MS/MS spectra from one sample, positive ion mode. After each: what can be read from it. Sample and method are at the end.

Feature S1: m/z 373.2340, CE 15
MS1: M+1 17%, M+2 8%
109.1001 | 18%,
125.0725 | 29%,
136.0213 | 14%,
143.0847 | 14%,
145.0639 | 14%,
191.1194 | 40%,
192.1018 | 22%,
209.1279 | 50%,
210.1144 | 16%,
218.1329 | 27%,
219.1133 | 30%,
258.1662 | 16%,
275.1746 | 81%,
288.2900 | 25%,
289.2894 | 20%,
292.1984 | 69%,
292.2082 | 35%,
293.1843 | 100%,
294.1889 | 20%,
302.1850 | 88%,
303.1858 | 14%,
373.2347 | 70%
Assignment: No confident formula. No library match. RT = 1.4 min

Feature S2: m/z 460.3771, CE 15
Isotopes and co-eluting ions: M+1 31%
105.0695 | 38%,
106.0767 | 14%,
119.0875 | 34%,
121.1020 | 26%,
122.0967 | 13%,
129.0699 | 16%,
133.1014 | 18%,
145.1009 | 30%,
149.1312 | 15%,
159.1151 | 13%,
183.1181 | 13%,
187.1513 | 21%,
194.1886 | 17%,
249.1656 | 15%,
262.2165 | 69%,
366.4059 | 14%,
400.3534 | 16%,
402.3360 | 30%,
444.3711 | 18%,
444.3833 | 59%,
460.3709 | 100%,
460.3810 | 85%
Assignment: Formula candidates: C29H50NO3+, score 0.88. The first would be C29H49NO3 as [M+H]+. Assuming C29H50NO3+: main product ions: 402.3360 C26H44NO2+, 262.2165 C17H28NO+, 145.1009 C11H13+, 133.1014 C10H13+, 129.0699 C10H9+, 122.0967 C8H12N+, 121.1020 C9H13+, 105.0695 C8H9+. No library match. RT = 1.7 min

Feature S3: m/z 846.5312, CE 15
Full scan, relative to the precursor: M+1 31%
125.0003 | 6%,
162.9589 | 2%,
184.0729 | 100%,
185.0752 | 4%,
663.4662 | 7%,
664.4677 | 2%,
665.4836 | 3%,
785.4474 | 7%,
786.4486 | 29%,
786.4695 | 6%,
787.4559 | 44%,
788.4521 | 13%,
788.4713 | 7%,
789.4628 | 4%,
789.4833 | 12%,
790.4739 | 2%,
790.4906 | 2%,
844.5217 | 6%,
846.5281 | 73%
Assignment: No confident formula. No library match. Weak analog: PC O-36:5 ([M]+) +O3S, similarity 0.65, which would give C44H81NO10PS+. RT = 1.8 min

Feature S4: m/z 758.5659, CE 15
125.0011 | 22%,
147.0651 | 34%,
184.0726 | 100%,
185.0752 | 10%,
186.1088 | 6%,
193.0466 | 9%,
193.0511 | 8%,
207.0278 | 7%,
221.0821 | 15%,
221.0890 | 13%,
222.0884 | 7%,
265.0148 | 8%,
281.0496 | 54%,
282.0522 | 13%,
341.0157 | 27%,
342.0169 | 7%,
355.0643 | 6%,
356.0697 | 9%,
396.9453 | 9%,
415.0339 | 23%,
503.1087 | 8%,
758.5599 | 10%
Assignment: [M+H]+ of PC 34:2, C42H80NO8P. The spectrum may be mixed. RT = 7.7 min

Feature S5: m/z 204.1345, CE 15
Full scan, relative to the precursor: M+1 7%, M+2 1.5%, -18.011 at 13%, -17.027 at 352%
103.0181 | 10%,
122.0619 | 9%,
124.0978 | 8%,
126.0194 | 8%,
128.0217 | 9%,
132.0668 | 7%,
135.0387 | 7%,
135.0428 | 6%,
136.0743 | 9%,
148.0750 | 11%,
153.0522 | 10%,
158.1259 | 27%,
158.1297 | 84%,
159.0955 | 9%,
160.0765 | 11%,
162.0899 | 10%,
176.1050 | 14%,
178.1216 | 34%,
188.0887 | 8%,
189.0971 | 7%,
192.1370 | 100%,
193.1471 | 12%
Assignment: Losses from the precursor: C2H4 to 176.1050, CH2O2 to 158.1297. No confident formula. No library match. RT = 9.1 min

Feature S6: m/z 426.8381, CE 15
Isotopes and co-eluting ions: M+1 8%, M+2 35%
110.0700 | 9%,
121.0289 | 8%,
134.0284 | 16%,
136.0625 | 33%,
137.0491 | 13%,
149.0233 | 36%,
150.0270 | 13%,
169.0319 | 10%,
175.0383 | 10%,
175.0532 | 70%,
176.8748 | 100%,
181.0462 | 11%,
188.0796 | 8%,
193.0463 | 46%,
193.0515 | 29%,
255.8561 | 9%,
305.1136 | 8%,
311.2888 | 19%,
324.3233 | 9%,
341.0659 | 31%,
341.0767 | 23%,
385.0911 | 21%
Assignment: No confident formula. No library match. RT = 10.2 min

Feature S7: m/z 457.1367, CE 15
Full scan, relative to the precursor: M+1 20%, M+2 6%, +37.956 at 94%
112.0213 | 4% "C5H6NS+",
113.0344 | 3%,
121.0114 | 4%,
129.0676 | 12%,
130.0727 | 5%,
140.0166 | 100% "C6H6NOS+",
141.0172 | 5%,
142.0126 | 3%,
149.0051 | 9% "C8H5OS+",
166.0318 | 38% "C8H8NOS+",
167.0358 | 4%,
182.0267 | 14% "C8H8NO2S+",
190.0301 | 4%,
206.8874 | 6%,
208.0392 | 11%,
208.0434 | 22% "C10H10NO2S+",
248.8964 | 17%,
269.0565 | 4%,
311.0724 | 4%,
336.0996 | 3%,
366.4063 | 3%,
382.1074 | 14% "C16H20N3O6S+ loss of C2H5NO2"
Assignment: Tentatively acetaminophen glutathione conjugate, CC(=O)Nc1ccc(O)c(SCC(NC(=O)CCC(N)C(=O)O)C(=O)NCC(=O)O)c1 or a related isomer (C18H24N4O8S, [M+H]+). Likely class: Carboxylic acids and derivatives. RT = 10.3 min.
Possible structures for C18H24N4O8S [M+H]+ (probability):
  acetaminophen glutathione conjugate, CC(=O)Nc1ccc(O)c(SCC(NC(=O)CCC(N)C(=O)O)C(=O)NCC(=O)O)c1 50%
  none of these 50%

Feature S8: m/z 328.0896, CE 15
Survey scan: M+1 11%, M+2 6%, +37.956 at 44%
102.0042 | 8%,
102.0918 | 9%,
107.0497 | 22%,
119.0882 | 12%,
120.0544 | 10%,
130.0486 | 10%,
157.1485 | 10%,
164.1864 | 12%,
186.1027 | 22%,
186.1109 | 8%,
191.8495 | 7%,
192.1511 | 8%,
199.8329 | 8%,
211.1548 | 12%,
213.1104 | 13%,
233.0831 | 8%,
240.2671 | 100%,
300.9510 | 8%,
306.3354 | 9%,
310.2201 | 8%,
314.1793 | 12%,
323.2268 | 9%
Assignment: Small ions: 107.0497 C7H7O+, 102.0918 C5H12NO+. No confident formula. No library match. RT = 10.5 min

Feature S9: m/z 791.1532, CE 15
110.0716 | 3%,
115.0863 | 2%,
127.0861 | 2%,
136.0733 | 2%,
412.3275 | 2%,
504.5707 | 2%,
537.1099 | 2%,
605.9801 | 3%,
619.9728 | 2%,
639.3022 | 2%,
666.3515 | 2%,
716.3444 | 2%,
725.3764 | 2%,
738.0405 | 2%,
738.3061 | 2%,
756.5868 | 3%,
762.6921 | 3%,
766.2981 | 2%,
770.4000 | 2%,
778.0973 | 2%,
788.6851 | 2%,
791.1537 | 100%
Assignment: Tentative composition C40H32NaO16+. This ion alone may not settle the call. The spectrum may be mixed. RT = 13.0 min

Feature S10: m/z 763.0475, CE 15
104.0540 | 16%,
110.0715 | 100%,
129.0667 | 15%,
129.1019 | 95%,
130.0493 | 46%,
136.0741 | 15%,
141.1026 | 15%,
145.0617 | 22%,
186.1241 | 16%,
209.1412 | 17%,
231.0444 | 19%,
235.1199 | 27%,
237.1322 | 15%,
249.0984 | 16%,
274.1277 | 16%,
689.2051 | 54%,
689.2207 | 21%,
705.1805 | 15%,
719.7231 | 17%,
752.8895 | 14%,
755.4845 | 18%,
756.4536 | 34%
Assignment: Small ions: 141.1026 C7H13N2O+, 130.0493 C5H8NO3+, 129.1019 C6H13N2O+, 110.0715 C5H8N3+. Often a marker: 110.0715 (histidine immonium); isomers are possible. No confident formula. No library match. The spectrum may be mixed. RT = 14.0 min

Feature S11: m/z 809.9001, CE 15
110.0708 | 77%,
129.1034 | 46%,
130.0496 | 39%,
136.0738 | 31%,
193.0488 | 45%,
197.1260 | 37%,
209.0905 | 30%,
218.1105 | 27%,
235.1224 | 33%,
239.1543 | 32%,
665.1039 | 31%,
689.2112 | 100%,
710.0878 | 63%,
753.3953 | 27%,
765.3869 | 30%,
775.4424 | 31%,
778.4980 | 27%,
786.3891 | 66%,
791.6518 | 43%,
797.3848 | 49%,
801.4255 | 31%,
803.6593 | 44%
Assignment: Small ions: 130.0496 C5H8NO3+, 110.0708 C5H8N3+. Often a marker: 110.0708 (histidine immonium); isomers are possible. No confident formula. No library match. The spectrum may be mixed. RT = 14.3 min

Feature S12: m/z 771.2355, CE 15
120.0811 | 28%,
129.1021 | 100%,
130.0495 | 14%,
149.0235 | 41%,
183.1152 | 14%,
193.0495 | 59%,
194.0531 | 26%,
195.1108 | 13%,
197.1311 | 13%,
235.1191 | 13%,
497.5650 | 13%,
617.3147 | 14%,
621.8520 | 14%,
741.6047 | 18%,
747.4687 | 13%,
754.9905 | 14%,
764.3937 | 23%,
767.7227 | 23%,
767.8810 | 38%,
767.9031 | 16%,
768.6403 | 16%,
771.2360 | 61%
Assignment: Small ions: 130.0495 C5H8NO3+, 129.1021 C6H13N2O+, 120.0811 C8H10N+. Often a marker: 120.0811 (phenylalanine immonium); isomers are possible. No confident formula. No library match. The spectrum may be mixed. RT = 14.8 min

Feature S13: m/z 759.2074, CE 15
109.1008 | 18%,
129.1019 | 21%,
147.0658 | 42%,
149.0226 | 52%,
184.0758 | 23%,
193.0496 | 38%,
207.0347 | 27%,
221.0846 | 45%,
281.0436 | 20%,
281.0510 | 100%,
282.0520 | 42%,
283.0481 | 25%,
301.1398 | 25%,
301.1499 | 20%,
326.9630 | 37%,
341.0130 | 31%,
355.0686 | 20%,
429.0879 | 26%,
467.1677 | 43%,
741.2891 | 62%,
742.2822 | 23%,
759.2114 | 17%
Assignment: Small ions: 129.1019 C6H13N2O+, 109.1008 C8H13+. No confident formula. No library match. The spectrum may be mixed. RT = 14.9 min

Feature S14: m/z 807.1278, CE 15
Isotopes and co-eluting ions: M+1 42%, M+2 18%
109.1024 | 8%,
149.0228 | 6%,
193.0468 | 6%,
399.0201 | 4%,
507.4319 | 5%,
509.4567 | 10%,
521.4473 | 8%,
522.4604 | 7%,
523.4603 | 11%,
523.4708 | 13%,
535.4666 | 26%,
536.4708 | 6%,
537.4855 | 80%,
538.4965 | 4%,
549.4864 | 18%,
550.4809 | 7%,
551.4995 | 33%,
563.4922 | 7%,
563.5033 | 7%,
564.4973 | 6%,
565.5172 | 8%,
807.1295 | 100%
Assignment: Tentative composition C40H32KO16+. This ion alone may not settle the call. Some main peaks are unassigned, so the spectrum may be mixed. RT = 16.0 min

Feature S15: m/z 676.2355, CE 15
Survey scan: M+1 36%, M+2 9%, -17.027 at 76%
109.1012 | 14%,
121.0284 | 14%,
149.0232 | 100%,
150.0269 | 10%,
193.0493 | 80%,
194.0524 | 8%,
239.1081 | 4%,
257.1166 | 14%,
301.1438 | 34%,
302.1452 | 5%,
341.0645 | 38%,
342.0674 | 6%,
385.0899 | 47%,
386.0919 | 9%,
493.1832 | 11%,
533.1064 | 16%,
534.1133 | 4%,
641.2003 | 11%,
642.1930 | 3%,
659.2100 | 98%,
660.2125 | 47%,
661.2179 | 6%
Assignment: Losses from the precursor: H2O + NH3 to 641.2003. Small ions: 109.1012 C8H13+. No confident formula. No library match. RT = 17.1 min

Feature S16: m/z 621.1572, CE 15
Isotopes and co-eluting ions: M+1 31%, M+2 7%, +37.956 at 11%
121.0282 | 16% "C7H5O2+",
149.0231 | 100% "C8H5O3+",
150.0269 | 12%,
193.0497 | 64% "C10H9O4+",
194.0525 | 9%,
237.0739 | 6%,
237.0790 | 7%,
297.0417 | 3%,
325.0682 | 7%,
326.0691 | 2%,
341.0619 | 8%,
341.0724 | 3%,
342.0706 | 2%,
385.0900 | 22%,
386.0972 | 3%,
429.1103 | 5% "C29H17O4+",
429.1193 | 5% "C22H21O9+",
533.1077 | 3%,
577.1299 | 46%,
578.1330 | 8%,
579.1315 | 3%,
621.1577 | 96% "precursor"
Assignment: [M+H]+ of C32H28O13; best candidate, uncertain: O=C1OCCOCCOC(=O)c2ccc(cc2)C(=O)OCCOC(=O)c2ccc(cc2)C(=O)OCCOC(=O)c2ccc1cc2. RT = 17.6 min.
Possible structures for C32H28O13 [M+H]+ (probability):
  O=C1OCCOCCOC(=O)c2ccc(cc2)C(=O)OCCOC(=O)c2ccc(cc2)C(=O)OCCOC(=O)c2ccc1cc2 57%
  none of these 43%

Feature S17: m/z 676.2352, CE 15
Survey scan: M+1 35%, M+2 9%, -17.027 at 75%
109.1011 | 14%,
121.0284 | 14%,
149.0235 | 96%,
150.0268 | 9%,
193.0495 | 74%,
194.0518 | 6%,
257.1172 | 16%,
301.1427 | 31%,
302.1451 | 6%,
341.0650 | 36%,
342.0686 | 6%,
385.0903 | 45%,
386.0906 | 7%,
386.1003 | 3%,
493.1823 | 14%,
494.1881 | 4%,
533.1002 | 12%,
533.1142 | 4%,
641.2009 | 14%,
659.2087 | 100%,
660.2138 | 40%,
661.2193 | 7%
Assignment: Losses from the precursor: H2O + NH3 to 641.2009. Small ions: 109.1011 C8H13+. No confident formula. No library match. RT = 18.4 min

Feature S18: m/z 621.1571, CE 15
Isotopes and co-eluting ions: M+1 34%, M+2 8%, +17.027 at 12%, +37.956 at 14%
121.0285 | 23% "C7H5O2+",
149.0233 | 100% "C8H5O3+",
150.0269 | 8%,
175.0378 | 3%,
193.0488 | 69% "C10H9O4+",
194.0520 | 7%,
219.0658 | 3%,
237.0762 | 12% "C12H13O5+",
325.0708 | 6% "C18H13O6+",
341.0655 | 13% "C18H13O7+",
385.0899 | 22%,
386.0968 | 3%,
411.1060 | 3%,
429.1126 | 11% "C29H17O4+",
577.1301 | 48%,
578.1233 | 4%,
578.1350 | 15%,
579.1362 | 4%,
621.1569 | 89% "precursor"
Assignment: [M+H]+ of C32H28O13; best candidate, uncertain: O=C1OCCOCCOC(=O)c2ccc(cc2)C(=O)OCCOC(=O)c2ccc(cc2)C(=O)OCCOC(=O)c2ccc1cc2. RT = 18.5 min.
Possible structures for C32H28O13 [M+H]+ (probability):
  O=C1OCCOCCOC(=O)c2ccc(cc2)C(=O)OCCOC(=O)c2ccc(cc2)C(=O)OCCOC(=O)c2ccc1cc2 57%
  none of these 43%

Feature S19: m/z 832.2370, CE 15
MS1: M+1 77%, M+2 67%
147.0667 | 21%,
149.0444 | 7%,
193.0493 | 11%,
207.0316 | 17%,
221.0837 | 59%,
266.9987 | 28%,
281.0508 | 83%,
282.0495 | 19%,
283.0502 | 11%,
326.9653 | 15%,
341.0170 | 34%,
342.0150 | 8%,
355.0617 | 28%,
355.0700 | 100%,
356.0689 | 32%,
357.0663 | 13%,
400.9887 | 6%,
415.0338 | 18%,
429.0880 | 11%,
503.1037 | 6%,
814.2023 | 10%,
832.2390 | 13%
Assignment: Small ions: 149.0444 C5H9O5+, 147.0667 C7H7N4+. No confident formula. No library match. RT = 19.6 min

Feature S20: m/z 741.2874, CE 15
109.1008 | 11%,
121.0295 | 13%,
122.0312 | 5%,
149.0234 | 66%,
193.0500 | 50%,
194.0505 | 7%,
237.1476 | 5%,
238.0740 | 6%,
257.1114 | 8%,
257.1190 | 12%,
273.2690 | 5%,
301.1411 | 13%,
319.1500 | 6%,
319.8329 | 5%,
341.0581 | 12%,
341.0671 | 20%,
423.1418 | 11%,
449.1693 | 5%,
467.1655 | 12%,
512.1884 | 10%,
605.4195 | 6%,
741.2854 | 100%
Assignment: Small ions: 109.1008 C8H13+. Formula candidates: C41H43F2N4O5S+, score 0.09. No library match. The spectrum may be mixed. RT = 21.5 min

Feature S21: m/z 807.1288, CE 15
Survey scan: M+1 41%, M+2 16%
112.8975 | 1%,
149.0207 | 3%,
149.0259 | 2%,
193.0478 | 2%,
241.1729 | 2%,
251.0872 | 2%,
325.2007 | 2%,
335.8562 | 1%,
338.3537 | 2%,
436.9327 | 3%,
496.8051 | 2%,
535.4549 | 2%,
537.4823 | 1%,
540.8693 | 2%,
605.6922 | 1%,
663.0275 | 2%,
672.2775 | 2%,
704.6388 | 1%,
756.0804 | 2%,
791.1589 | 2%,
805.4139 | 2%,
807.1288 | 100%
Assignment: Tentative composition C40H32KO16+. This ion alone may not settle the call. RT = 21.8 min

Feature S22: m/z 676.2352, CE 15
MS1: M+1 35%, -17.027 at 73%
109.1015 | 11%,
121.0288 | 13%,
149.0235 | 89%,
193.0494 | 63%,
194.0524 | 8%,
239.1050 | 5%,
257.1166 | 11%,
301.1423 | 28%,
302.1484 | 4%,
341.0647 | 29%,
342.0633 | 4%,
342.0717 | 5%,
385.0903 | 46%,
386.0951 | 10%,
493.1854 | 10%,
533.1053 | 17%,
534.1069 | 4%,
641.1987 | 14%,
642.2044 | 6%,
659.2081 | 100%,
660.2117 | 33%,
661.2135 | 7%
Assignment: Small ions: 109.1015 C8H13+. No confident formula. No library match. RT = 21.8 min

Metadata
Mass spectrometer: Waters SYNAPT G2-S
